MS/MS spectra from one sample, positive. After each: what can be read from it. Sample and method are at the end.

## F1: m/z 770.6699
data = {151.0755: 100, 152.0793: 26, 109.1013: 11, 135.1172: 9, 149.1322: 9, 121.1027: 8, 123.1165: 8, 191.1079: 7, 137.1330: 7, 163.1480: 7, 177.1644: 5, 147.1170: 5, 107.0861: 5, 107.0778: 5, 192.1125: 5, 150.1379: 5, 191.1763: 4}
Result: C53H86NO2+; most likely C53H82O2 as [M+NH4]+. No structure assigned. What was isolated is the M+2 isotope of that ion. Retention 6.5 min. Energy setting: 20.

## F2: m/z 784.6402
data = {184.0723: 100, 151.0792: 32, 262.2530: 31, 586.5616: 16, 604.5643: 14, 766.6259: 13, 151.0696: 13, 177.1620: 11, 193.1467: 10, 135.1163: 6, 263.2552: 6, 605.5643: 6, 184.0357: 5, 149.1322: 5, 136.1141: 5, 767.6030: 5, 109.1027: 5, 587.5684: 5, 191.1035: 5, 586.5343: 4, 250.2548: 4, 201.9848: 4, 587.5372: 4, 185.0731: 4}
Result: Small ions: 149.1322 C11H17+, 135.1163 C10H15+. Retention 4.9 min. Energy setting: 20.

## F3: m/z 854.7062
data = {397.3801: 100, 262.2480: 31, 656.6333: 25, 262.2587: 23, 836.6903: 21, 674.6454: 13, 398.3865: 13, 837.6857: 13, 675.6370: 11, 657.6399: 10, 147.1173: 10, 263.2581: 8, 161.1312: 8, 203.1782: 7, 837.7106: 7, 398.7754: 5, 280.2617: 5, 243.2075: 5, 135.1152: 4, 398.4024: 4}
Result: Precursor loses NH3 to 837.6857, C6H12O6 to 674.6454. Small ions: 147.1173 C11H15+. Retention 6.1 min. Energy setting: 20.

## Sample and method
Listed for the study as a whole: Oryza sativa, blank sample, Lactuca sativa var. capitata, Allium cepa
Mass spectrometer: Waters Xevo G2 Q-Tof
This injection: tissue: leaf, stem; growth med: soil (promix and vermiculite); organism: Zea mays subsp. Mays
Data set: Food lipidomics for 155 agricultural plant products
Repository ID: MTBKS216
